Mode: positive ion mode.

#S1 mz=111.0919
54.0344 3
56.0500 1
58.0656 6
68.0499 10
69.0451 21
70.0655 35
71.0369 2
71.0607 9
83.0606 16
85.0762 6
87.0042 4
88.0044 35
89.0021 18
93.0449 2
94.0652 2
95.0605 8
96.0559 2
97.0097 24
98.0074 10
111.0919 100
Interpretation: The ion is C6H11N2+. Elutes at 7.0 min.
Fragment ions: m/z 111.0919 precursor | m/z 95.0605 C5H7N2+ (CH4 lost) | m/z 94.0652 C6H8N+ (NH3 lost) | m/z 85.0762 C4H9N2+ (C2H2 lost) | m/z 83.0606 C4H7N2+ (C2H4 lost) | m/z 71.0607 C3H7N2+ (C3H4 lost) | m/z 70.0655 C4H8N+ (C2H3N lost) | m/z 69.0451 C3H5N2+ (C3H6 lost) | m/z 68.0499 C4H6N+ (C2H5N lost) | m/z 58.0656 C3H8N+ (C3H3N lost) | m/z 56.0500 C3H6N+ (C3H5N lost) | m/z 54.0344 C3H4N+ (C3H7N lost)

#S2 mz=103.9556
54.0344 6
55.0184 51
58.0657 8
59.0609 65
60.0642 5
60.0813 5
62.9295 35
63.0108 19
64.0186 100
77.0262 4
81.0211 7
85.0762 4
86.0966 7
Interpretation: Unassigned. Elutes at 8.2 min.

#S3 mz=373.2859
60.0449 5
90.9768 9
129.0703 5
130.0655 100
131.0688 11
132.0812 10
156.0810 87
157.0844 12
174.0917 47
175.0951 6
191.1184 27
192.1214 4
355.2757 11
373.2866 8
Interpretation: Ion C23H37N2O2+, likely [M+H]+ of C23H36N2O2; structure open. Likely class: Indoles and derivatives. Elutes at 5.6 min.
Structure candidates for C23H36N2O2 [M+H]+, most likely first: 0.21 CCCCCCCCCCCC(=O)NC(CO)Cc1c[nH]c2ccccc12 (in silico) | 0.79 not listed
Fragment ions: m/z 373.2866 precursor | m/z 355.2757 C23H35N2O+ (H2O lost) | m/z 191.1184 C11H15N2O+ (C12H22O lost) | m/z 174.0917 C11H12NO+ (C12H25NO lost) | m/z 156.0810 C11H10N+ | m/z 132.0812 C9H10N+ | m/z 130.0655 C9H8N+ | m/z 129.0703 C10H9+ | m/z 60.0449 C2H6NO+

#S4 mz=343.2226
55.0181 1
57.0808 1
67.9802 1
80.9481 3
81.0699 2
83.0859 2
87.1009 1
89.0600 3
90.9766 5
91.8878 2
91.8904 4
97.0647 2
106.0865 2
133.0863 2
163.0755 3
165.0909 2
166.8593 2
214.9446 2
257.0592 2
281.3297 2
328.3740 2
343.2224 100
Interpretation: Small ions: 133.0863 C6H13O3+, 106.0865 C4H12NO2+, 97.0647 C6H9O+, 89.0600 C4H9O2+, 83.0859 C6H11+, 81.0699 C6H9+, 55.0181 C3H3O+. Commonly read as 133.0863 (polyethylene glycol unit), 89.0600 (polyethylene glycol unit), though other structures fit. Elutes at 6.1 min.

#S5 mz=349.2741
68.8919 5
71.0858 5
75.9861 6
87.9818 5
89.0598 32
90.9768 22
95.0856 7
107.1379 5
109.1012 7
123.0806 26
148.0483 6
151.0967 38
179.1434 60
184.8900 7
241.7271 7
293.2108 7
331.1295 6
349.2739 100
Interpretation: Ion C22H37O3+, likely [M+H]+ of C22H36O3; structure open. A better scan would help confirm this. Elutes at 6.7 min.
Structure candidates for C22H36O3 [M+H]+, most likely first: 0.26 12,15-Epoxy-13,14-dimethyleicosa-10,12,14-trienoic acid, CCCCCc1oc(C=CCCCCCCCCC(=O)O)c(C)c1C | 0.74 not listed
Fragment ions: m/z 349.2739 precursor | m/z 293.2108 C18H29O3+ (C4H8 lost) | m/z 179.1434 C12H19O+ (C10H18O2 lost) | m/z 123.0806 C8H11O+ | m/z 109.1012 C8H13+ | m/z 95.0856 C7H11+ | m/z 71.0858 C5H11+

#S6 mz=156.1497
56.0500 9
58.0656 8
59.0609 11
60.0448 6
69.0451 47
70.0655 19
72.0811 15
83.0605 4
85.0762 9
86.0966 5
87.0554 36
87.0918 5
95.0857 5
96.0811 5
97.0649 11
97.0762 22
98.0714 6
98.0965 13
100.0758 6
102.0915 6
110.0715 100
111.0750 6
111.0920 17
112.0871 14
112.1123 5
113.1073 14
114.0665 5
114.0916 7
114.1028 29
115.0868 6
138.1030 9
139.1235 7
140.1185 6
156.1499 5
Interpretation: Ion C8H18N3+, likely [M+H]+ of C8H17N3; structure open. Elutes at 7.5 min.
Fragment ions: m/z 156.1499 precursor | m/z 140.1185 C7H14N3+ (CH4 lost) | m/z 139.1235 C8H15N2+ (NH3 lost) | m/z 114.1028 C5H12N3+ (C3H6 lost) | m/z 113.1073 C6H13N2+ (C2H5N lost) | m/z 112.1123 C7H14N+ (CH4N2 lost) | m/z 112.0871 C5H10N3+ (C3H8 lost) | m/z 111.0920 C6H11N2+ (C2H7N lost) | m/z 98.0965 C6H12N+ (C2H6N2 lost) | m/z 98.0714 C4H8N3+ (C4H10 lost) | m/z 97.0762 C5H9N2+ (C3H9N lost) | m/z 96.0811 C6H10N+ (C2H8N2 lost) | m/z 95.0857 C7H11+ (CH7N3 lost) | m/z 87.0918 C4H11N2+ (C4H7N lost) | m/z 86.0966 C5H12N+ (C3H6N2 lost) | m/z 85.0762 C4H9N2+ (C4H9N lost) | m/z 83.0605 C4H7N2+ (C4H11N lost) | m/z 72.0811 C4H10N+ (C4H8N2 lost) | m/z 70.0655 C4H8N+ (C4H10N2 lost) | m/z 69.0451 C3H5N2+ (C5H13N lost) | m/z 59.0609 C2H7N2+ (C6H11N lost) | m/z 58.0656 C3H8N+ (C5H10N2 lost) | m/z 56.0500 C3H6N+ (C5H12N2 lost)

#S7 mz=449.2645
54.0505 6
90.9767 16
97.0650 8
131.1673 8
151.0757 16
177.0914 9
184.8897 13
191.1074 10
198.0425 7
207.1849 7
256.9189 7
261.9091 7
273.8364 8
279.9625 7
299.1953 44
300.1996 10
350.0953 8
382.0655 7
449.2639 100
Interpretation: Small ions: 151.0757 C9H11O2+, 97.0650 C6H9O+. Elutes at 6.3 min.

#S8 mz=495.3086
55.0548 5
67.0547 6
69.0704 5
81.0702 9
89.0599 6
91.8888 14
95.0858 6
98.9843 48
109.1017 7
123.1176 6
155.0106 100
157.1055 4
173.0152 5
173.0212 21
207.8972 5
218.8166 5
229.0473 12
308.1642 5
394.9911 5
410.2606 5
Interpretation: Ion C24H48O8P+, likely [M+H]+ of C24H47O8P; structure open. Likely class: Glycerophospholipids. Elutes at 6.2 min.
Fragment ions: m/z 229.0473 C6H14O7P+ | m/z 173.0212 C3H10O6P+ | m/z 155.0106 C3H8O5P+ | m/z 123.1176 C9H15+ | m/z 109.1017 C8H13+ | m/z 98.9843 H4O4P+ | m/z 95.0858 C7H11+ | m/z 89.0599 C4H9O2+ | m/z 81.0702 C6H9+ | m/z 69.0704 C5H9+ | m/z 67.0547 C5H7+ | m/z 55.0548 C4H7+

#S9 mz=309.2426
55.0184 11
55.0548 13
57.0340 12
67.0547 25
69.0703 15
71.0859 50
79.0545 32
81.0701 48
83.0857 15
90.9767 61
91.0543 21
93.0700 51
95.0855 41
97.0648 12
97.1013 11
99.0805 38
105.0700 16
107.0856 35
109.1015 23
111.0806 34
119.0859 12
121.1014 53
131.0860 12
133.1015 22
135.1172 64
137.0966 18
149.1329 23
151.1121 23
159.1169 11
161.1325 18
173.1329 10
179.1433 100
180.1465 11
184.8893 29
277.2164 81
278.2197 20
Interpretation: A weak lead: FA 18:3;O methyl ester, C19H32O3, [M+H]+. Elutes at 6.3 min.
Fragment ions: m/z 277.2164 C18H29O2+ (CH4O lost) | m/z 179.1433 C12H19O+ (C7H14O2 lost) | m/z 161.1325 C12H17+ (C7H16O3 lost) | m/z 159.1169 C12H15+ (C7H18O3 lost) | m/z 151.1121 C10H15O+ (C9H18O2 lost) | m/z 149.1329 C11H17+ (C8H16O3 lost) | m/z 137.0966 C9H13O+ (C10H20O2 lost) | m/z 135.1172 C10H15+ (C9H18O3 lost) | m/z 133.1015 C10H13+ (C9H20O3 lost) | m/z 131.0860 C10H11+ (C9H22O3 lost) | m/z 121.1014 C9H13+ (C10H20O3 lost) | m/z 119.0859 C9H11+ (C10H22O3 lost) | m/z 111.0806 C7H11O+ (C12H22O2 lost) | m/z 109.1015 C8H13+ | m/z 107.0856 C8H11+ | m/z 105.0700 C8H9+ | m/z 99.0805 C6H11O+ | m/z 97.1013 C7H13+ | m/z 97.0648 C6H9O+ | m/z 95.0855 C7H11+ | m/z 93.0700 C7H9+ | m/z 91.0543 C7H7+ | m/z 83.0857 C6H11+ | m/z 81.0701 C6H9+ | m/z 79.0545 C6H7+ | m/z 71.0859 C5H11+ | m/z 69.0703 C5H9+ | m/z 67.0547 C5H7+ | m/z 57.0340 C3H5O+ | m/z 55.0548 C4H7+ | m/z 55.0184 C3H3O+

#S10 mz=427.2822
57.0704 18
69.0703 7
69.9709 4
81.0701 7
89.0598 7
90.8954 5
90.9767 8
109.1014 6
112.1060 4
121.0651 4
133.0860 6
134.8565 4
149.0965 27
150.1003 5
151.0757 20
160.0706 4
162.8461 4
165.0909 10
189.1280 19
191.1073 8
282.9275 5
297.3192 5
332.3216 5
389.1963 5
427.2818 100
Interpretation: Small ions: 151.0757 C9H11O2+, 149.0965 C10H13O+, 133.0860 C6H13O3+, 121.0651 C8H9O+, 109.1014 C8H13+, 89.0598 C4H9O2+, 81.0701 C6H9+, 69.0703 C5H9+, 57.0704 C4H9+. Commonly read as 133.0860 (polyethylene glycol unit), 89.0598 (polyethylene glycol unit), though other structures fit. Ranked ion formulas (unconfirmed): C20H44O7P+ (score 0.36, explains 65%). Elutes at 5.4 min.

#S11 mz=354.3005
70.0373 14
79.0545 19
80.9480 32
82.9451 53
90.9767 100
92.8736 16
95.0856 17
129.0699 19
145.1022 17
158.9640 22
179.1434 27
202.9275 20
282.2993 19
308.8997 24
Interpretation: The ion is C21H40NO3+. A better scan would help confirm this. Some main peaks are unassigned, so the spectrum may be mixed. Elutes at 6.3 min.

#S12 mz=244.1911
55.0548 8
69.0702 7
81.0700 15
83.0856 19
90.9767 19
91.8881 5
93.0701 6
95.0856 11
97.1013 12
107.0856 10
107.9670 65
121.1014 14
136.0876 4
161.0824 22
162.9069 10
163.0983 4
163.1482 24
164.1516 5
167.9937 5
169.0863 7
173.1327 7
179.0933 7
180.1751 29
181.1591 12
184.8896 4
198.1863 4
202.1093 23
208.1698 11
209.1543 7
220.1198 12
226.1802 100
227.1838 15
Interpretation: Ion C13H26NO3+, likely [M+H]+ of C13H25NO3; structure open. Likely class: Fatty Acyls. A better scan would help confirm this. Elutes at 7.4 min.
Structure candidates for C13H25NO3 [M+H]+, most likely first: 0.12 13-amino-13-oxotridecanoic acid, NC(=O)CCCCCCCCCCCC(=O)O (in silico) | 0.04 N-Undecanoylglycine, CCCCCCCCCCC(=O)NCC(=O)O | 0.84 not listed
Fragment ions: m/z 226.1802 C13H24NO2+ (H2O lost) | m/z 209.1543 C13H21O2+ (H2O + NH3 lost) | m/z 208.1698 C13H22NO+ (2 H2O lost) | m/z 198.1863 C12H24NO+ (CH2O2 lost) | m/z 181.1591 C12H21O+ (CH5NO2 lost) | m/z 180.1751 C12H22N+ (CH2O2 + H2O lost) | m/z 173.1327 C13H17+ (H9NO3 lost) | m/z 163.1482 C12H19+ (CH7NO3 lost) | m/z 121.1014 C9H13+ (C4H13NO3 lost) | m/z 107.0856 C8H11+ (C5H15NO3 lost) | m/z 97.1013 C7H13+ (C6H13NO3 lost) | m/z 95.0856 C7H11+ (C6H15NO3 lost) | m/z 93.0701 C7H9+ (C6H17NO3 lost) | m/z 83.0856 C6H11+ (C7H15NO3 lost) | m/z 81.0700 C6H9+ (C7H17NO3 lost) | m/z 69.0702 C5H9+ (C8H17NO3 lost) | m/z 55.0548 C4H7+ (C9H19NO3 lost)

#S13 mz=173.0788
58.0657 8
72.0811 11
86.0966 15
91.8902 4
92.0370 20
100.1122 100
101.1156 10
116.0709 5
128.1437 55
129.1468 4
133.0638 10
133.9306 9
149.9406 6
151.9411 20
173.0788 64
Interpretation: Small ions: 116.0709 C5H10NO2+. Elutes at 8.3 min.

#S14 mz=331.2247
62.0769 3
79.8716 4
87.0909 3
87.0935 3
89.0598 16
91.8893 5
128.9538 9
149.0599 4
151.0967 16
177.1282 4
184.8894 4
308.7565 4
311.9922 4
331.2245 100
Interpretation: The ion is C19H32NaO3+. This ion alone may not settle the call. Elutes at 6.3 min.

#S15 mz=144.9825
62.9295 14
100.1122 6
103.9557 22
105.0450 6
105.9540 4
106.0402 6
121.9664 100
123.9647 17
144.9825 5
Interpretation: Reads as inorganic or metal-containing ion. Elutes at 7.7 min.

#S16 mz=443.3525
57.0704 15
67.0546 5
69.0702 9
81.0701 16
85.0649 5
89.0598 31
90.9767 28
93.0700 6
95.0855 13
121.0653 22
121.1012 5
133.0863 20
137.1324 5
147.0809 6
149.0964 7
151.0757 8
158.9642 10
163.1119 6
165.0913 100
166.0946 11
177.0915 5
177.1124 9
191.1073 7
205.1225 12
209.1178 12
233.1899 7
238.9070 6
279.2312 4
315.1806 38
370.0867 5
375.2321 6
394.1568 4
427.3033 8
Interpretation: Ion C29H47O3+, likely [M+H]+ of C29H46O3; structure open. Elutes at 5.5 min.
Structure candidates for C29H46O3 [M+H]+, most likely first: 0.17 CC(C)=CCCC(C)=CCCC(C)=CCCC(C)(O)CCc1c(C)c(O)c(C)c(C)c1O | 0.05 CC(C)=CCCC(C)=CCCC(C)=CCCC(C)(O)CCc1c(C)c(C)c(O)c(O)c1C | 0.78 not listed
Fragment ions: m/z 233.1899 C16H25O+ | m/z 209.1178 C12H17O3+ | m/z 205.1225 C13H17O2+ | m/z 191.1073 C12H15O2+ | m/z 177.0915 C11H13O2+ | m/z 165.0913 C10H13O2+ | m/z 163.1119 C11H15O+ | m/z 151.0757 C9H11O2+ | m/z 149.0964 C10H13O+ | m/z 147.0809 C10H11O+ | m/z 137.1324 C10H17+ | m/z 121.1012 C9H13+ | m/z 121.0653 C8H9O+ | m/z 95.0855 C7H11+ | m/z 93.0700 C7H9+ | m/z 85.0649 C5H9O+ | m/z 81.0701 C6H9+ | m/z 69.0702 C5H9+ | m/z 67.0546 C5H7+ | m/z 57.0704 C4H9+

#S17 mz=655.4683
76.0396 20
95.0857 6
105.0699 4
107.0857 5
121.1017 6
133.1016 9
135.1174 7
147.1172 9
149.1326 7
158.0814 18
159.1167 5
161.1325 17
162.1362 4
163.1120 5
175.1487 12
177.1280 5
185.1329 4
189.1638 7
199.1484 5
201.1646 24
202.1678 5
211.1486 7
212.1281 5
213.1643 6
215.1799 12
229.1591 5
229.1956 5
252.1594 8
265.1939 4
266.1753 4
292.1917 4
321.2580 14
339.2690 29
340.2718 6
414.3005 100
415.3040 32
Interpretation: Ion C39H63N2O6+, likely [M+NH4]+ of C39H59NO6; structure open. Likely class: Steroids and steroid derivatives. Elutes at 6.7 min.
Structure candidates for C39H59NO6 [M+NH4]+, most likely first: 0.10 CC(C)Cc1ccc(C(C)C(=O)OC2CCC3(C)C(C2)CC(O)C2C3CCC3(C)C(C(C)CCC(=O)NCC(=O)O)CCC23)cc1 (in silico) | 0.04 CC(C)Cc1ccc(C(C)C(=O)OC2CC3CC(O)CCC3(C)C3CCC4(C)C(C(C)CCC(=O)NCC(=O)O)CCC4C23)cc1 (in silico) | 0.86 not listed
Fragment ions: m/z 414.3005 C26H40NO3+ | m/z 339.2690 C24H35O+ | m/z 321.2580 C24H33+ | m/z 292.1917 C17H26NO3+ | m/z 266.1753 C15H24NO3+ | m/z 252.1594 C14H22NO3+ | m/z 229.1956 C17H25+ | m/z 229.1591 C16H21O+ | m/z 215.1799 C16H23+ | m/z 213.1643 C16H21+ | m/z 212.1281 C11H18NO3+ | m/z 211.1486 C16H19+ | m/z 201.1646 C15H21+ | m/z 199.1484 C15H19+ | m/z 189.1638 C14H21+ | m/z 185.1329 C14H17+ | m/z 177.1280 C12H17O+ | m/z 175.1487 C13H19+ | m/z 163.1120 C11H15O+ | m/z 161.1325 C12H17+ | m/z 159.1167 C12H15+ | m/z 158.0814 C7H12NO3+ | m/z 149.1326 C11H17+ | m/z 147.1172 C11H15+ | m/z 135.1174 C10H15+ | m/z 133.1016 C10H13+ | m/z 121.1017 C9H13+ | m/z 107.0857 C8H11+ | m/z 105.0699 C8H9+ | m/z 95.0857 C7H11+ | m/z 76.0396 C2H6NO2+

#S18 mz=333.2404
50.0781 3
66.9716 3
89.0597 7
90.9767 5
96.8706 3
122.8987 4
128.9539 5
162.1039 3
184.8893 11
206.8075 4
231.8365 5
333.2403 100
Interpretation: The ion is C19H34NaO3+. This ion alone may not settle the call. Elutes at 6.6 min.

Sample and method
Organism or sample type: Homo sapiens
Mass spectrometer: Q Exactive
Preparation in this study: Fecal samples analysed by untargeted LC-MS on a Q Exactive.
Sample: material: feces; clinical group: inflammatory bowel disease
Title: IBD Stool Samples Metabolomics
Tags: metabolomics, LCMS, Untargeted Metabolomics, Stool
